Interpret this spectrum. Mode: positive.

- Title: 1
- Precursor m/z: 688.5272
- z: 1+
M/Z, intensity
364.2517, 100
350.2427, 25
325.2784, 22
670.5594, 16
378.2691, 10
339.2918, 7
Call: The ion is C38H75NO7P+. Likely class: Glycerophospholipids. This scan alone may not settle the call. (p = 0.98). Eluted at 56.6 min.

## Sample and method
Organism: Homo sapiens
Instrument: LTQ Orbitrap Velos
Treatment: MERS-CoV delta16 mutant infection
Material: Calu-3 2B4 cells
Method: lipidomics, positive mode
Time: 0 hours
Title: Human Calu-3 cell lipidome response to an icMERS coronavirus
